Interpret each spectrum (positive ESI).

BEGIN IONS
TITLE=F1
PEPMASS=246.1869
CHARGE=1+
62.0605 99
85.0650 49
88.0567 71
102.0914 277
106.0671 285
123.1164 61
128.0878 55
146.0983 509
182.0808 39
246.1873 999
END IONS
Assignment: Unknown. Retention time: 0.3 min.

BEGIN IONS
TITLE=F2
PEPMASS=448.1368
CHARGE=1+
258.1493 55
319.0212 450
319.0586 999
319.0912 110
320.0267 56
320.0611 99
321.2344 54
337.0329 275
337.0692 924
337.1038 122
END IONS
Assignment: Tentative formulas, best first: C21H26N3O4S2+, score 0.69. If right, neutral C21H25N3O4S2, [M+H]+. If C21H26N3O4S2+: fragments: 337.1038 C16H21N2O2S2+, 337.0692 C15H17N2O3S2+, 337.0329 C14H13N2O4S2+, 319.0912 C19H15N2OS+, 319.0586 C15H15N2O2S2+, 319.0212 C14H11N2O3S2+, 258.1493 C16H20NO2+. Retention time: 0.3 min.

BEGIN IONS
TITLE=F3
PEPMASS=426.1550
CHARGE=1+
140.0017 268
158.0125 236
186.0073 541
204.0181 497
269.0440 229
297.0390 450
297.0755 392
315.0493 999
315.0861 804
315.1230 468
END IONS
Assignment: Tentative formulas, best first: C15H28N3O9S+, score 0.62. If C15H28N3O9S+: peaks explained: 315.1230 C10H23N2O7S+, 315.0861 C9H19N2O8S+, 315.0493 C8H15N2O9S+, 297.0755 C9H17N2O7S+, 297.0390 C8H13N2O8S+, 269.0440 C7H13N2O7S+, 204.0181 C3H10NO7S+, 186.0073 C3H8NO6S+, 158.0125 C2H8NO5S+, 140.0017 C2H6NO4S+. Retention time: 0.3 min.

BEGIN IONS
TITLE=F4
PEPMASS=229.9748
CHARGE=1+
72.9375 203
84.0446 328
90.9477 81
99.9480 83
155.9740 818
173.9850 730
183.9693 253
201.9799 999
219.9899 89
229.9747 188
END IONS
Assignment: Reads as inorganic or metal-containing ion. Estimated probability 0.80. Retention time: 0.3 min.

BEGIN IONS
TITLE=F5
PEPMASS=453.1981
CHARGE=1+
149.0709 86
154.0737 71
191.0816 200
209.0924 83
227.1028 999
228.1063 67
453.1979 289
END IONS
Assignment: The ion at 227.1028 would be the monomer if this is a proton-bound dimer. Tentative formulas, best first: C20H29N4O8+, score 0.44. Retention time: 0.4 min.

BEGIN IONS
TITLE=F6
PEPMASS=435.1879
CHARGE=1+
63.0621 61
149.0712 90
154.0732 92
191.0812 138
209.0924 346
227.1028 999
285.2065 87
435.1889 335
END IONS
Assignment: Tentative composition C20H27N4O7+. Estimated probability 0.52. Retention time: 0.4 min.
Assigned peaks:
- 149.0712 = C8H9N2O+
- 191.0812 = C10H11N2O2+
- 209.0924 = C10H13N2O3+
- 227.1028 = C10H15N2O4+
- 285.2065 = C17H25N4+ loss of C3H2O7
- 435.1889 = C20H27N4O7+ (precursor)

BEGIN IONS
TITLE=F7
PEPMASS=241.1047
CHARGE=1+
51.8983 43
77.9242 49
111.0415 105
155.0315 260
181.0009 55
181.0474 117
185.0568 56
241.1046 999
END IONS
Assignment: Tentative composition C10H18NaO5+. Estimated probability 0.73. Retention time: 0.4 min.
Assigned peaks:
- 111.0415 = C4H8NaO2+ loss of C6H10O3
- 155.0315 = C5H8NaO4+ loss of C5H10O
- 181.0474 = C7H10NaO4+ loss of C3H8O
- 241.1046 = C10H18NaO5+ (precursor)

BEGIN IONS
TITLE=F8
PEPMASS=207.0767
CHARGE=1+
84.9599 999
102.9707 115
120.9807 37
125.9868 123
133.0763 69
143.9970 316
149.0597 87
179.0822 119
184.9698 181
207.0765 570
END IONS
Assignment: The ion is C10H11N2O3+. Another ion of the same compound would help confirm this. Some main peaks are unassigned, so the spectrum may be mixed. Retention time: 1.5 min.

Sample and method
Mass spectrometer: Q Exactive
Preparation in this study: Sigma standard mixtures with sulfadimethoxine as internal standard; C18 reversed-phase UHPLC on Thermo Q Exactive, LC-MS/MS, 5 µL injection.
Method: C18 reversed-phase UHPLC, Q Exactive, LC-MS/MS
Material: Sigma chemical standard mixture
Run type: standard
Dataset: ONR - Primary - Standards
MassIVE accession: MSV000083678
